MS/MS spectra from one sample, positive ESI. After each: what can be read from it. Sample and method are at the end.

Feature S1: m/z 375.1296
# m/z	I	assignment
172.0890	14
198.0649	4
243.0905	32
260.1079	4
302.0206	5
339.1134	4
357.1197	12	C17H17N4O5+ loss of H2O
358.0577	4
360.1679	7
375.1292	100	C17H19N4O6+ precursor
-> Ion formula probably C17H19N4O6+. RT 234 s.
Chance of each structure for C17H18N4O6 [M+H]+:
  Vitamin B2 aldehyde, Cc1cc2nc3c(=O)[nH]c(=O)nc-3n(CC(O)C(O)C(O)C=O)c2cc1C 15%
  Cc1cc2nc3c(=O)[nH]c(=O)nc-3n(CC(O)C(O)C(=O)CO)c2cc1C 8%
  1-(a-ribofuranosyl)-lumichrome, Cc1cc2nc3c(=O)[nH]c(=O)n(C4OC(CO)C(O)C4O)c3nc2cc1C 6%
  other 71%

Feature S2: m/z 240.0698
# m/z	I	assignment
110.0616	3	C6H8NO+
120.0792	13
131.0148	17
146.0649	3
164.0706	67	C9H10NO2+ loss of C2H4OS
166.0666	5
192.0650	10	C10H10NO3+ loss of CH4S
212.0751	23	C10H14NO2S+ loss of CO
222.1060	3
240.0704	100	C11H14NO3S+ precursor
-> Ion formula probably C11H14NO3S+. RT 253 s.
Chance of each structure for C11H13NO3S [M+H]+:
  CSCCC1C(=O)OCc2ccc(C=O)n21 10%
  other 90%

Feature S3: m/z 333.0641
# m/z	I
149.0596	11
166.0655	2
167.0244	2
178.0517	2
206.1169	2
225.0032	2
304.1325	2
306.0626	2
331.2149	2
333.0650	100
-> Composition C12H14N4NaO4S+; not identified further. This ion alone may not settle the call. RT 291 s.

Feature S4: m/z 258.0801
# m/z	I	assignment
120.0829	29
131.0119	49
164.0721	83	C9H10NO2+ loss of C2H6O2S
183.0003	21
192.0652	24	C10H10NO3+ loss of CH6OS
212.0761	36	C10H14NO2S+ loss of CH2O2
213.0747	22
223.0487	20
240.0691	100	C11H14NO3S+ loss of H2O
241.0723	31
-> C11H16NO4S+; most likely C11H15NO4S as [M+H]+. No structure assigned. RT 253 s.

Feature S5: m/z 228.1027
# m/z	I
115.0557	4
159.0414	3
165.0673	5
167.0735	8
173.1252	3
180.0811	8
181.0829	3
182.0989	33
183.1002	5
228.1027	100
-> Composition C14H14NO2+; not identified further. A better scan would help confirm this. RT 297 s.

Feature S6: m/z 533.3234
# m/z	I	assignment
126.0231	36	C2H8NO3S+
148.0026	14
159.1181	10	C12H15+
319.2447	10
337.2509	25
355.2596	12	C19H35N2O4+
462.2690	16	C26H40NO4S+ loss of H9NO3
480.2790	100	C26H42NO5S+ loss of 2 H2O + NH3
481.2861	25
498.2889	17	C26H44NO6S+ loss of H2O + NH3
-> C26H49N2O7S+; most likely C26H45NO7S as [M+NH4]+. No structure assigned. RT 303 s.

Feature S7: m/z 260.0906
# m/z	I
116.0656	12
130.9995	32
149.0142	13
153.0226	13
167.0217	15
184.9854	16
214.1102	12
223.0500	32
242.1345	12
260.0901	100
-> Composition C12H15NNaO4+; not identified further. This ion alone may not settle the call. Much of the strong signal is not assigned to this ion. RT 249 s.

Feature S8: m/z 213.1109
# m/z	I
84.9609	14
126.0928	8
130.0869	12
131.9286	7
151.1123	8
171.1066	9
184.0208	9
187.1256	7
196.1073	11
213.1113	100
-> No annotation. RT 276 s.

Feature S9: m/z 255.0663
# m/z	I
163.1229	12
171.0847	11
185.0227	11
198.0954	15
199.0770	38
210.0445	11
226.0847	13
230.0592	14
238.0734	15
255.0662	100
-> C15H11O4+; most likely C15H10O4 as [M+H]+. No structure assigned. RT 293 s.

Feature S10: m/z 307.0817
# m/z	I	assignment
127.0381	57	C6H7O3+
128.0414	11
179.0413	9
181.0498	100	C9H9O4+
230.0979	9
233.0854	8
248.0815	9
282.1227	9
289.1404	7
305.1561	10
-> Ion formula probably C15H15O7+. RT 249 s.

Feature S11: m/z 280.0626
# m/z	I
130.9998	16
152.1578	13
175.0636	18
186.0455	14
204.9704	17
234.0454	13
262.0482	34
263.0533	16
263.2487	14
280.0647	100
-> Ion formula probably C11H15NNaO4S+. This ion alone may not settle the call. RT 253 s.

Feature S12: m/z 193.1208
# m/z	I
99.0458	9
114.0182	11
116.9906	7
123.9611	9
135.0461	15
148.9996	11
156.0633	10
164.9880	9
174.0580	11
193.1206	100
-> Ion formula probably C10H18NaO2+. A better scan would help confirm this. RT 296 s.

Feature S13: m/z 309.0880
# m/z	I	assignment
156.0135	7
192.0652	7
205.0770	9	C14H9N2+
207.0930	13	C14H11N2+
235.0917	18
263.0830	81	C16H11N2O2+ loss of CH2O2
264.0922	20
281.0933	37	C16H13N2O3+ loss of CO
291.0762	9	C17H11N2O3+ loss of H2O
309.0880	100	C17H13N2O4+ precursor
-> C17H13N2O4+; most likely C17H12N2O4 as [M+H]+. No structure assigned. A better scan would help confirm this. RT 306 s.
Chance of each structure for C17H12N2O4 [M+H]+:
  Flazin, O=C(O)c1cc2c([nH]c3ccccc32)c(-c2ccc(CO)o2)n1 33%
  other 67%

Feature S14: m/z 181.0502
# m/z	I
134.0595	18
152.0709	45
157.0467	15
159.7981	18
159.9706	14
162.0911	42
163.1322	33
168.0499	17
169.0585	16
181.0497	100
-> Unassigned. RT 250 s.

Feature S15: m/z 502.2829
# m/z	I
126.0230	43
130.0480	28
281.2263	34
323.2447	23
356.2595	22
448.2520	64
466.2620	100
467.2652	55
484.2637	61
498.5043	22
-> Ion formula probably C25H44NO7S+. A better scan would help confirm this. RT 279 s.

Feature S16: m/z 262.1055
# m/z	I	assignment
134.0954	4	C7H13NNa+
149.0179	5
159.0731	3
167.0233	3
168.0180	4
191.0209	3
221.0978	4
244.0944	29	C12H15NNaO3+ loss of H2O
245.0965	4
262.1054	100	C12H17NNaO4+ precursor
-> Ion formula probably C12H17NNaO4+. RT 289 s.

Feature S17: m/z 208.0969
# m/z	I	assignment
91.0522	10
119.0739	8
134.0969	51	C9H12N+ loss of C2H2O3
162.0069	8
162.0921	99	C10H12NO+ loss of CH2O2
163.0945	12
180.1040	36
190.0854	22	C11H12NO2+ loss of H2O
194.8261	9
208.0958	100	C11H14NO3+ precursor
-> Composition C11H14NO3+; not identified further. A better scan would help confirm this. RT 302 s.

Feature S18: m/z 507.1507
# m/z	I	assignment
141.0194	9	C6H5O4+
245.0866	7	C7H17O9+
265.0717	100	C13H13O6+
297.1255	13
377.1127	7
397.0583	7
462.1667	13
488.8476	8
502.2643	8
504.5396	7
-> Ion formula probably C24H27O12+. RT 266 s.

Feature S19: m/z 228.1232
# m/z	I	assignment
126.0558	6	C6H8NO2+
175.0407	11
182.1178	100	C10H16NO2+ loss of CH2O2
183.1216	7
186.9053	5
187.0261	6
190.9626	5
201.0547	5
208.9612	5
228.1212	21	C11H18NO4+ precursor
-> C11H18NO4+; most likely C11H17NO4 as [M+H]+. No structure assigned. Likely class: Carboxylic acids and derivatives. RT 270 s.

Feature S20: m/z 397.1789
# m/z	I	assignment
188.1064	14	C12H14NO+
210.0327	11
217.1427	10	C11H21O4+
221.1048	11
234.1508	100
235.1494	23
270.1618	10
305.1272	13
376.4490	11
379.1018	10
-> Ion formula probably C19H29N2O5S+. A better scan would help confirm this. RT 274 s.

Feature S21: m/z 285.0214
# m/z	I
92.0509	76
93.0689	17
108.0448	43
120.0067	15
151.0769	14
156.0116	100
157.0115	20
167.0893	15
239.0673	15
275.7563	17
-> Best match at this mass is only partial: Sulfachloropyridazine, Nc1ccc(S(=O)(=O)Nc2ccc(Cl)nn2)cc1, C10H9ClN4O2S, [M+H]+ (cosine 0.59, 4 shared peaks). RT 242 s.

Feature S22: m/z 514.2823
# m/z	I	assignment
335.2336	33
337.2582	52
380.2941	33
416.3216	63
460.2567	55
462.2775	56
463.2624	35
478.2642	100	C26H40NO5S+ loss of 2 H2O
480.2748	95
514.2833	89	C26H44NO7S+ precursor
-> C26H44NO7S+; most likely C26H43NO7S as [M+H]+. No structure assigned. Likely class: Steroids and steroid derivatives. RT 300 s.
Chance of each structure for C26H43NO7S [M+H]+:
  7-oxo-taurodeoxycholate, CC(CCC(=O)NCCS(=O)(=O)O)C1CCC2C3C(=O)CC4CC(O)CCC4(C)C3CC(O)C12C 21%
  other 79%

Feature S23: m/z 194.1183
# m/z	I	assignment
76.9420	3
82.0653	10	C5H8N+
94.0674	3
113.0574	3
115.0331	3
138.0555	43	C7H8NO2+ loss of C4H8
139.0641	4
148.1119	9	C10H14N+ loss of CH2O2
150.0880	3
194.1175	100	C11H16NO2+ precursor
-> C11H16NO2+; most likely C11H15NO2 as [M+H]+. No structure assigned. A better scan would help confirm this. RT 289 s.
Chance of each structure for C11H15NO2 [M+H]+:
  Butyl 4-aminobenzoate, CCCCOC(=O)c1ccc(N)cc1 17%
  Isobutamben, CC(C)COC(=O)c1ccc(N)cc1 3%
  other 80%

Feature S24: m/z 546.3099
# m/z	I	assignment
138.0212	34	C3H8NO3S+
143.0932	10
156.0341	89	C3H10NO4S+
157.0341	12	C3H9O7+
337.2511	10	C24H33O+
492.2804	45	C27H42NO5S+ loss of 3 H2O
493.3056	12
510.2888	100	C27H44NO6S+ loss of 2 H2O
511.2922	33
528.3032	28	C27H46NO7S+ loss of H2O
-> Tentatively CC(CCC(=O)NC(CO)CS(=O)(=O)O)C1CCC2C3C(O)CC4CC(O)CCC4(C)C3CC(O)C12C (C27H47NO8S, [M+H]+). Likely class: Steroids and steroid derivatives. RT 299 s.
Chance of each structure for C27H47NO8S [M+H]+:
  CC(CCC(=O)NC(CO)CS(=O)(=O)O)C1CCC2C3C(O)CC4CC(O)CCC4(C)C3CC(O)C12C 68%
  other 32%

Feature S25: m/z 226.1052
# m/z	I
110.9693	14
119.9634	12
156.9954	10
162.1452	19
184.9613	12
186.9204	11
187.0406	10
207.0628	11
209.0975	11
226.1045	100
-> Composition C9H17NNaO4+; not identified further. This ion alone may not settle the call. RT 236 s.

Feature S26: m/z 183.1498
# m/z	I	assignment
123.0575	6
145.0436	4
147.0325	7
156.1388	100	C9H18NO+ loss of HCN
157.1433	5
158.9718	6
159.9689	10
183.1493	95	C10H19N2O+ precursor
-> C10H19N2O+; most likely C10H18N2O as [M+H]+. No structure assigned. A better scan would help confirm this. RT 277 s.

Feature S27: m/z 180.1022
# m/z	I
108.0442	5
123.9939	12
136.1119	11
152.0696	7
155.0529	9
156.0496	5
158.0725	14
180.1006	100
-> C10H14NO2+; most likely C10H13NO2 as [M+H]+. No structure assigned. RT 285 s.

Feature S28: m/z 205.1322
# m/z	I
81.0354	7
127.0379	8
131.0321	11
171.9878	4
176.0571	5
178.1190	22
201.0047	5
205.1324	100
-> Composition C10H18N2NaO+; not identified further. This ion alone may not settle the call. RT 277 s.

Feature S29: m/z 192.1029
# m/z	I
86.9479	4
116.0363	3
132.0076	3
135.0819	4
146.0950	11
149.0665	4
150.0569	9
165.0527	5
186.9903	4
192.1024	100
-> Ion formula probably C11H14NO2+. RT 256 s.

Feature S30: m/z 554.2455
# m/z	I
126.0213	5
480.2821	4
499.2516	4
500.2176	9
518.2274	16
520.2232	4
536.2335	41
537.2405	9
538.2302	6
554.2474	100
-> Precursor loses H2O to 536.2335, 2 H2O to 518.2274, 3 H2O to 500.2176. RT 307 s.

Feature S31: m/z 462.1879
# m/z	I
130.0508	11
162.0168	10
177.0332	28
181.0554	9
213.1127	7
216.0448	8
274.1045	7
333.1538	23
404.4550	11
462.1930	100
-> Small ions: 130.0508 C5H8NO3+. RT 276 s.

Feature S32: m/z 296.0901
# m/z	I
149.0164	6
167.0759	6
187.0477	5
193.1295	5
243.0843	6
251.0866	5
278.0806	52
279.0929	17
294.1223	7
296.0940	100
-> Precursor loses H2O to 278.0806. RT 297 s.

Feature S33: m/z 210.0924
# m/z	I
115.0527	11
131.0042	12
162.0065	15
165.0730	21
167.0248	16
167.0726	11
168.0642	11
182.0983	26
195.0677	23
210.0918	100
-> Ion formula probably C14H12NO+. RT 297 s.

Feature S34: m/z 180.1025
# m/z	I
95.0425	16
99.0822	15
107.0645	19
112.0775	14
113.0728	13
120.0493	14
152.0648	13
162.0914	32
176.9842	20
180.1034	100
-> C10H14NO2+; most likely C10H13NO2 as [M+H]+. No structure assigned. RT 262 s.

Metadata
Source: Mus musculus
Instrument: Bruker impact HD (Q-TOF)
Run details: material: maternal liver; time: embryonic day 17.5
Title: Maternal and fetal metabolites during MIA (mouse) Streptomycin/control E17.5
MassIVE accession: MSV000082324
